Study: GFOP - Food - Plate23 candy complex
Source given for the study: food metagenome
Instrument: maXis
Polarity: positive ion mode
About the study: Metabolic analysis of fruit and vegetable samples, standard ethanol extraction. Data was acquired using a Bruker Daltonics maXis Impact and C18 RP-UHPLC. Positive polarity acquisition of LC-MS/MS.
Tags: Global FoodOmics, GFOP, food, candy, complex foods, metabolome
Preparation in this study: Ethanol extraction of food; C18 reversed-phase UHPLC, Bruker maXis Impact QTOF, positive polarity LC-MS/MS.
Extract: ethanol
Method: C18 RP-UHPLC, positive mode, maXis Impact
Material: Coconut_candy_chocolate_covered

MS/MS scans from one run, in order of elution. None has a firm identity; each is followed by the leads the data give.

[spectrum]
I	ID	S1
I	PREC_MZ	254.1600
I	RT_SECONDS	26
195.1117 = 100 (C10H15N2O2+ (loss of CH5N3)) / 167.1167 = 22 (C9H15N2O+ (loss of C2H5N3O)) /
125.0698 = 15 (C6H9N2O+) / 196.1147 = 9 /
98.0585 = 8 (C5H8NO+) / 254.1608 = 7 (precursor) /
194.1271 = 5 (C10H16N3O+ (loss of CH4N2O)) / 70.0647 = 4 /
122.0943 = 3 / 168.1214 = 2 /
154.0719 = 2
-> [M+H]+ of C11H19N5O2; a weak lead is Verpacamide A, NC(N)=NCCCC1NC(=O)C2CCCN2C1=O or something close to it. (p = 0.58).
Candidates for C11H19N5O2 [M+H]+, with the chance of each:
  58% Verpacamide A, NC(N)=NCCCC1NC(=O)C2CCCN2C1=O
  42% none of these

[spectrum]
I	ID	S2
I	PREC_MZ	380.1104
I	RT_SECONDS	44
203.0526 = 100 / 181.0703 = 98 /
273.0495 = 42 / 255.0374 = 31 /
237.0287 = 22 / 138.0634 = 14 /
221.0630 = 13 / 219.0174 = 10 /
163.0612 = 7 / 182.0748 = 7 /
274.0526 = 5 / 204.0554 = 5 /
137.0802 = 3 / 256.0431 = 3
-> Formula candidates: C16H18N3O8+, score 0.12. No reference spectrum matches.

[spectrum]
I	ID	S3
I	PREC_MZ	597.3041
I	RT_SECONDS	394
337.2733 = 100 (C21H37O3+) / 338.2761 = 25 /
155.0089 = 13 (C3H8O5P+) / 263.2361 = 5 (C18H31O+) /
173.0200 = 4 (C3H10O6P+) / 261.0367 = 4 /
98.9827 = 4 (H4O4P+) / 335.0714 = 3 /
339.2791 = 3 / 95.0847 = 3 /
109.0996 = 2 / 81.0687 = 2
-> A weak lead: LPI 18:2, C27H49O12P, [M+H]+. (p = 0.67)

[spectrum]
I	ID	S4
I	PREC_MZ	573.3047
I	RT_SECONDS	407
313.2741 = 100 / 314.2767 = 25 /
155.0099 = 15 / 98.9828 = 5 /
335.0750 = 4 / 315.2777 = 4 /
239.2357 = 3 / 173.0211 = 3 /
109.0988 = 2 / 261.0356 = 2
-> Ion formula C25H50O12P+; adduct and structure open.

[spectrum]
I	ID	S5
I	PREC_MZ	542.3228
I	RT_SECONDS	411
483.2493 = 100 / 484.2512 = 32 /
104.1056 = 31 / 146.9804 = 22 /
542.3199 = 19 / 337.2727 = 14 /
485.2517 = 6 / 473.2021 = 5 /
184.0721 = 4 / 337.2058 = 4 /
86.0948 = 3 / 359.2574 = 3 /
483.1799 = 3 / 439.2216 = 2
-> Ion formula C26H50NNaO7P+; adduct and structure open.

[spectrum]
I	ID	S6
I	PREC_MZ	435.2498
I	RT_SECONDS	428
337.2726 = 100 (C21H37O3+ (loss of H3PO4)) / 155.0088 = 58 (C3H8O5P+) /
98.9824 = 50 (H4O4P+) / 263.2361 = 35 (C18H31O+) /
338.2760 = 29 / 245.2264 = 19 /
173.0199 = 15 (C3H10O6P+) / 95.0847 = 14 (C7H11+) /
135.1155 = 12 (C10H15+) / 161.1335 = 12 /
147.1172 = 10 / 133.1003 = 10 (C10H13+) /
109.0985 = 10 / 163.1457 = 10 (C12H19+)
-> A weak lead: LPA 18:2, C21H39O7P, [M+H]+. (p = 0.58)

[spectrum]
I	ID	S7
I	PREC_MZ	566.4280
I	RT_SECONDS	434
227.1742 = 100 (C12H23N2O2+) / 340.2596 = 56 /
199.1797 = 45 (C11H23N2O+) / 228.1779 = 13 /
86.0959 = 12 (C5H12N+) / 453.3417 = 11 /
295.2372 = 11 / 341.2621 = 11 /
200.1818 = 8 / 425.3485 = 7 /
267.2408 = 7 (C16H31N2O+) / 454.3463 = 5 /
408.3221 = 3 / 538.4310 = 3
-> [M+H]+ of C30H55N5O5; a weak lead is Viscumamide, CCC(C)C1NC(=O)C(CC(C)C)NC(=O)C(C(C)CC)NC(=O)C(CC(C)C)NC(=O)C(CC(C)C)NC1=O or something close to it. Class: Carboxylic acids and derivatives. (p = 0.52).
Candidates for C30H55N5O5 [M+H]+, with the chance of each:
  19% CC(C)CC1NC(=O)C(CC(C)C)NC(=O)C(CC(C)C)NC(=O)C(CC(C)C)NC(=O)C(CC(C)C)NC1=O
  13% Viscumamide, CCC(C)C1NC(=O)C(CC(C)C)NC(=O)C(C(C)CC)NC(=O)C(CC(C)C)NC(=O)C(CC(C)C)NC1=O
  7% Clavatustide C, CCC(C)C1NC(=O)C(CC(C)C)NC(=O)C(CC(C)C)NC(=O)C(CC(C)C)NC(=O)C(C(C)CC)NC1=O
  7% Cyclo-(L-Ile-Leu-Leu-Leu-Leu), CCC(C)C1NC(=O)C(CC(C)C)NC(=O)C(CC(C)C)NC(=O)C(CC(C)C)NC(=O)C(CC(C)C)NC1=O
  54% none of these

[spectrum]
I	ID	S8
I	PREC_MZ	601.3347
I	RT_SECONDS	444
341.3049 = 100 (C21H41O3+) / 599.3762 = 32 /
342.3072 = 22 / 155.0067 = 12 /
98.9824 = 6 (H4O4P+) / 173.0185 = 5 (C3H10O6P+) /
429.3125 = 3 / 267.2666 = 3 /
285.2758 = 2
-> Likely the lipid LPI 18:0 (C27H53O12P, [M+H]+). (p = 0.75)

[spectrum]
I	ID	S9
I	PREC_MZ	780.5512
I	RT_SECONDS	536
184.0713 = 100 / 780.5518 = 51 (precursor) /
146.9797 = 44 (C2H5NaO4P+) / 721.4810 = 37 /
597.4890 = 25 / 575.5040 = 13 /
598.4942 = 10 / 722.4852 = 9 /
185.0756 = 7 / 576.5211 = 5 /
723.4953 = 4
-> Ion formula probably C42H80NNaO8P+. (p = 0.62)

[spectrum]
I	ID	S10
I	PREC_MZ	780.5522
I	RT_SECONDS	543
184.0719 = 100 / 146.9799 = 34 (C2H5NaO4P+) /
780.5483 = 31 (precursor) / 597.4855 = 23 (C39H65O4+) /
721.4808 = 16 / 598.4874 = 11 /
575.5087 = 11 / 722.4852 = 9 /
86.0956 = 5 (C5H12N+) / 576.5055 = 4 /
185.0734 = 3
-> Ion formula probably C42H80NNaO8P+. (p = 0.62)

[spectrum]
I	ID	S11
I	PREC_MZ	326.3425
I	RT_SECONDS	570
326.3408 = 100 (precursor) / 256.2629 = 48 (C16H34NO+ (loss of C5H10)) /
257.2647 = 8 / 285.2788 = 2 /
83.0847 = 1 / 158.1526 = 1
-> Ion C21H44NO+, likely [M+H]+ of C21H43NO; structure open. (p = 0.99).
Candidates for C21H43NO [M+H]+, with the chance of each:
  16% amylamine-C16:0, CCCCCCCCCCCCCCCC(=O)NCCCCC
  10% N-(3-methylbutyl)hexadecanamide, CCCCCCCCCCCCCCCC(=O)NCCC(C)C
  6% CCCCCCCCCCCCCCCC(=O)NCC(C)CC (in silico)
  68% none of these

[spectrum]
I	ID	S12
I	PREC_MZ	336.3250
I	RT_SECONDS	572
336.3253 = 100 (precursor) / 98.0584 = 21 (C5H8NO+) /
140.1061 = 11 (C8H14NO+) / 154.1214 = 7 (C9H16NO+) /
168.1393 = 6
-> Likely the lipid FA 18:1 amide of pyrrolidine (C22H41NO, [M+H]+). (p = 0.77)

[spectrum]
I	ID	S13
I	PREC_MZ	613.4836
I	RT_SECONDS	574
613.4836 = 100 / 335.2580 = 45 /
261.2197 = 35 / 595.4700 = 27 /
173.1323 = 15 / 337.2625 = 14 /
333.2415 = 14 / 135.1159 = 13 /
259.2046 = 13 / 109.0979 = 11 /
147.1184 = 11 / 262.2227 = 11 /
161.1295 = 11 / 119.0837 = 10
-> Mass differences fit H2O to 595.4700. Small ions: 135.1159 C10H15+. No confident formula. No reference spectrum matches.

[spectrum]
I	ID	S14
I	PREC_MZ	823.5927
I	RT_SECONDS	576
823.5931 = 100 (precursor) / 525.3389 = 16 /
526.3474 = 4 (C25H53NO8P+) / 184.0746 = 3 (C12H10NO+)
-> Ion formula probably C44H85N2NaO8P+. This ion alone may not settle the call. (p = 0.51)

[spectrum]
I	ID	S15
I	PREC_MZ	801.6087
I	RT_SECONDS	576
184.0724 = 100 / 337.2737 = 58 /
485.3482 = 28 (C26H50N2O4P+) / 467.3373 = 21 (C26H48N2O3P+) /
131.0679 = 17 (C6H11O3+) / 338.2791 = 14 /
149.0797 = 13 (C6H13O4+) / 486.3503 = 12 /
263.2380 = 11 / 185.0757 = 11 /
146.9803 = 11 / 411.3087 = 10 /
245.2272 = 9 / 623.5041 = 9 (C33H72N2O6P+)
-> Ion formula probably C44H86N2O8P+. This ion alone may not settle the call. (p = 0.76)

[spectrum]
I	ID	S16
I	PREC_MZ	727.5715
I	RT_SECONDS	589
337.2723 = 100 / 411.3098 = 73 /
263.2387 = 35 / 245.2248 = 27 (C18H29+) /
338.2779 = 23 / 412.3115 = 14 /
131.0698 = 12 / 264.2379 = 11 /
184.0723 = 9 / 135.1151 = 9 (C10H15+) /
95.0843 = 9 (C7H11+) / 605.5462 = 7 /
167.0878 = 6 / 149.1277 = 6
-> Ion formula probably C39H81N2NaO6P+. The call may need more than this one scan. (p = 0.51)

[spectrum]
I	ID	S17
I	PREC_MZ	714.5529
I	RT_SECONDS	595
262.2520 = 100 (C18H32N+) / 516.4778 = 19 /
263.2556 = 19 / 534.4888 = 17 /
280.2632 = 14 (C18H34NO+) / 250.2524 = 12 (C17H32N+) /
517.4814 = 8 / 696.5409 = 7 /
535.4916 = 6 / 518.4894 = 6 (C34H64NO2+) /
504.4783 = 5 / 272.2582 = 5 (C16H34NO2+) /
233.2256 = 4 (C17H29+) / 245.2252 = 3
-> A weak lead: HexCer 34:2;O3, C40H75NO9, [M+H]+. (p = 0.53)

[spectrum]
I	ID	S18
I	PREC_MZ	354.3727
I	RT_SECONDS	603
354.3728 = 100 (precursor) / 284.2939 = 37 (C18H38NO+ (loss of C5H10)) /
285.2969 = 6 / 88.0749 = 1 /
158.1521 = 1 / 102.0900 = 1 /
172.1673 = 1
-> Ion C23H48NO+, likely [M+H]+ of C23H47NO; structure open. (p = 1.00).
Candidates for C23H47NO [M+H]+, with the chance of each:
  30% amylamine-C18:0, CCCCCCCCCCCCCCCCCC(=O)NCCCCC
  14% N-(3-methylbutyl)octadecanamide, CCCCCCCCCCCCCCCCCC(=O)NCCC(C)C
  5% CCCCCNC(=O)CCCCCCCCCCCCCCC(C)C (in silico)
  4% CCCCCCCCCCCCCCCCCC(=O)NCC(C)CC (in silico)
  47% none of these

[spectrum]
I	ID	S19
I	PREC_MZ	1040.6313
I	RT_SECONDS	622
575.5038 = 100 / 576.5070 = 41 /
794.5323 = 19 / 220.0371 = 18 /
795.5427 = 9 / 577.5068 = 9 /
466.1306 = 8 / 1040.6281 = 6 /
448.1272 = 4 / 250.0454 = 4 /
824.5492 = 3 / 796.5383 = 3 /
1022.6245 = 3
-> Ion C51H95NO18P+, likely [M+H]+ of C51H94NO18P; structure open. (p = 0.80)

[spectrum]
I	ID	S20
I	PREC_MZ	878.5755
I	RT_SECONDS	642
575.5053 = 100 / 576.5062 = 37 /
577.5172 = 21 (C37H69O4+) / 794.5344 = 8 /
220.0356 = 6 / 603.5346 = 6 /
878.5738 = 5 (precursor) / 188.0897 = 5 (C8H14NO4+) /
578.5175 = 5 (C33H73NO4P+) / 304.0777 = 4 /
239.2360 = 3 / 795.5319 = 3 /
604.5601 = 2 / 206.0956 = 2
-> [M+H]+ of C45H84NO13P; a weak lead is CCCCCC=CCC=CCCCCCCCC(=O)OC(COC(=O)CCCCCCCCCCCCCCC)COP(=O)(O)OCCNCC1(O)OCC(O)C(O)C1O or something close to it. (p = 0.58).
Candidates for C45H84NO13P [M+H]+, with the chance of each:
  58% CCCCCC=CCC=CCCCCCCCC(=O)OC(COC(=O)CCCCCCCCCCCCCCC)COP(=O)(O)OCCNCC1(O)OCC(O)C(O)C1O
  42% none of these

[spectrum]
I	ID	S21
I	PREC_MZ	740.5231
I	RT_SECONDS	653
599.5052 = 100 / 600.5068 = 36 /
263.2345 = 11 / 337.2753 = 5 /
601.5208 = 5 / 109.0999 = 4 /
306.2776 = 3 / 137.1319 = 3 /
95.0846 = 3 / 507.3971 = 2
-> Ion formula C41H75NO8P+; adduct and structure open.

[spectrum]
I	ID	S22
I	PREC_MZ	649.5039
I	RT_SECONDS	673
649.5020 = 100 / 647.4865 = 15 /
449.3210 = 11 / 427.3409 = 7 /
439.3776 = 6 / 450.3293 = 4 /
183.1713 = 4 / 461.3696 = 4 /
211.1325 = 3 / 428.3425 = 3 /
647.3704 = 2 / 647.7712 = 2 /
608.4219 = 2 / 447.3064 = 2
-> Formula candidates: C39H69O7+, score 0.43. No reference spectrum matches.

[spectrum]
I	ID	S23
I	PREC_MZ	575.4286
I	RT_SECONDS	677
575.4282 = 100 (precursor) / 271.1886 = 15 (C15H27O4+) /
465.3915 = 8 (C29H53O4+) / 293.1731 = 8 (C17H25O4+) /
381.2964 = 6 / 437.3580 = 6 /
127.1075 = 5 / 487.3781 = 5 (C31H51O4+ (loss of C2H9NaO2)) /
409.3356 = 5
-> Ion formula probably C33H60NaO6+.

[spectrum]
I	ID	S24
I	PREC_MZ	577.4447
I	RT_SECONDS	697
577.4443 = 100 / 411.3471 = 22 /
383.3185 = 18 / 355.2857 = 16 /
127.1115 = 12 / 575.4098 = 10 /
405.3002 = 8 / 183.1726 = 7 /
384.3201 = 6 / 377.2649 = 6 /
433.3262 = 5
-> Ion formula C33H62NaO6+; adduct and structure open. This ion alone may not settle the call.

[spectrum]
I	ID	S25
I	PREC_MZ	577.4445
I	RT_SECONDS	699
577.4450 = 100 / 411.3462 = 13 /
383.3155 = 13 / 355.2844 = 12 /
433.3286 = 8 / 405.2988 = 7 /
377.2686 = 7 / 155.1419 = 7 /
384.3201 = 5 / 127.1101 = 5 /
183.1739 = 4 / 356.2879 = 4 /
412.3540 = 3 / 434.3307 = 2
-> No confident formula. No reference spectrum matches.

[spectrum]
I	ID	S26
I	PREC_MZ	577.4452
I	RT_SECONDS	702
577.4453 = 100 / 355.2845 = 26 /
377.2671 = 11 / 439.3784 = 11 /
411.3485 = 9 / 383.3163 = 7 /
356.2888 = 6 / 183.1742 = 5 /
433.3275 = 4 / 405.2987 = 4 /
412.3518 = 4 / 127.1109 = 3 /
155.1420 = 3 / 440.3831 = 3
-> No confident formula. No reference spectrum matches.

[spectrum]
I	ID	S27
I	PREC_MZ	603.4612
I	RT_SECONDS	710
603.4590 = 100 (precursor) / 493.4221 = 15 /
299.2193 = 8 (C17H31O4+) / 515.4073 = 6 (C33H55O4+ (loss of C2H9NaO2)) /
409.3279 = 6 / 321.2026 = 5 /
494.4231 = 4 / 327.2622 = 4 /
410.3394 = 3 / 601.5449 = 3
-> Ion C35H64NaO6+, likely [M+Na]+ of C35H64O6; structure open. A better scan would help confirm this. (p = 0.85)

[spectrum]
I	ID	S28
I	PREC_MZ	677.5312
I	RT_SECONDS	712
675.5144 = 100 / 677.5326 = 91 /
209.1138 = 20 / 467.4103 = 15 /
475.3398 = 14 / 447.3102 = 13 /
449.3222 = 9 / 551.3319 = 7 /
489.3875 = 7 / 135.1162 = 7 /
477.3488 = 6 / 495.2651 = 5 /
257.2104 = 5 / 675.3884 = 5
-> Small ions: 135.1162 C10H15+. Formula candidates: C41H73O7+, score 0.21. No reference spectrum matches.

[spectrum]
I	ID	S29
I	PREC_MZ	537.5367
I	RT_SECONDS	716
282.2787 = 100 (C18H36NO+) / 299.3060 = 24 /
283.2824 = 20 / 281.2949 = 15 (C18H37N2+) /
537.5339 = 4 (precursor) / 300.3055 = 3 /
535.3259 = 2 / 284.2894 = 2 /
426.7994 = 2
-> [M+H]+ of C34H68N2O2; a weak lead is N-[2-(hexadecanoylamino)ethyl]hexadecanamide, CCCCCCCCCCCCCCCC(=O)NCCNC(=O)CCCCCCCCCCCCCCC or something close to it. (p = 0.68).
Candidates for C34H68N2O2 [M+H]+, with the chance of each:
  68% N-[2-(hexadecanoylamino)ethyl]hexadecanamide, CCCCCCCCCCCCCCCC(=O)NCCNC(=O)CCCCCCCCCCCCCCC
  32% none of these
